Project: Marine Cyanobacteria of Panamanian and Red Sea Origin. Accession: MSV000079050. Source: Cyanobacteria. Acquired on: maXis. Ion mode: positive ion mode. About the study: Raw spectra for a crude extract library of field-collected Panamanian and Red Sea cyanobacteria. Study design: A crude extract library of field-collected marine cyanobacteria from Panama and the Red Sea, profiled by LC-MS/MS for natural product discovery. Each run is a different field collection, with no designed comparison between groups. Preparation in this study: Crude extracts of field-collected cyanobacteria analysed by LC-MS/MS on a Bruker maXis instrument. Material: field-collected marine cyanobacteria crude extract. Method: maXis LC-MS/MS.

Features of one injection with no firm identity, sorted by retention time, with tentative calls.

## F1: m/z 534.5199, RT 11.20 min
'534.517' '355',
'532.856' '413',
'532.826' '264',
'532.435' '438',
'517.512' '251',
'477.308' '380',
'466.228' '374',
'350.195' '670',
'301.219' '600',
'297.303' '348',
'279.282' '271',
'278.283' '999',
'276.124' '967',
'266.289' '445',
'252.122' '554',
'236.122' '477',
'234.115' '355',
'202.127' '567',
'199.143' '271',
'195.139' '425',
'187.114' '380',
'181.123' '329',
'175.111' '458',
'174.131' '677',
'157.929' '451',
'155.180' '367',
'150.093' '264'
Tentative composition C35H68NO2+. This ion alone may not settle the call. Much of the strong signal is not assigned to this ion.

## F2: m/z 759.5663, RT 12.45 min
'759.575' '999',
'757.548' '312',
'757.376' '39',
'756.929' '38',
'756.674' '69',
'756.587' '70',
'755.652' '53',
'673.455' '37' "C35H66N2O8P+ (C6H14 lost)",
'650.471' '120' "C34H69NO8P+",
'648.443' '61',
'647.450' '249',
'606.469' '36',
'541.329' '45',
'536.316' '55',
'535.326' '82',
'533.250' '49',
'494.346' '43',
'448.337' '80' "C27H46NO4+",
'408.214' '34',
'390.257' '46',
'380.207' '74',
'362.197' '51',
'336.213' '49',
'311.309' '40' "C19H39N2O+",
'294.112' '49',
'262.144' '71' "C15H20NO3+",
'211.954' '48',
'184.074' '119'
Tentative composition C41H80N2O8P+.

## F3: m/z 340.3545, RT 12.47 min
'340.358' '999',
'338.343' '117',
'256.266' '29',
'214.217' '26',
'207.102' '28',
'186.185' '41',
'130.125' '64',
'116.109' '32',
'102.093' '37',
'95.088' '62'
Tentative composition C22H46NO+.

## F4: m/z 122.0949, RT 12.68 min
'122.096' '999' "precursor",
'120.087' '78',
'108.075' '60',
'107.072' '220',
'106.066' '210' "C7H8N+ (CH4 lost)",
'103.953' '54'
Tentatively N,N-Dimethylaniline, CN(C)c1ccccc1 or a related isomer (C8H11N, [M+H]+). Class: Pyridines and derivatives.
Chance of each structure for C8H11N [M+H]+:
  N,N-Dimethylaniline, CN(C)c1ccccc1: 28%
  2,4,6-Trimethylpyridine, Cc1cc(C)nc(C)c1: 5%
  other: 67%

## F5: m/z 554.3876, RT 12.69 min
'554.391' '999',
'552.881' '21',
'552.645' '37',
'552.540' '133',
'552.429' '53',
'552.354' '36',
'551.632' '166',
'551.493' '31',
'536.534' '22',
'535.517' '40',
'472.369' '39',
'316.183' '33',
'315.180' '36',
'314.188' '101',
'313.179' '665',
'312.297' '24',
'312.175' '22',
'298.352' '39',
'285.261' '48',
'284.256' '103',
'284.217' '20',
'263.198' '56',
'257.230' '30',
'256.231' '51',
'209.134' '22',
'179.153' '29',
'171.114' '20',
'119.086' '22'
Tentative composition C30H58NaO5S+. What was isolated is the M+1 isotope of that ion.
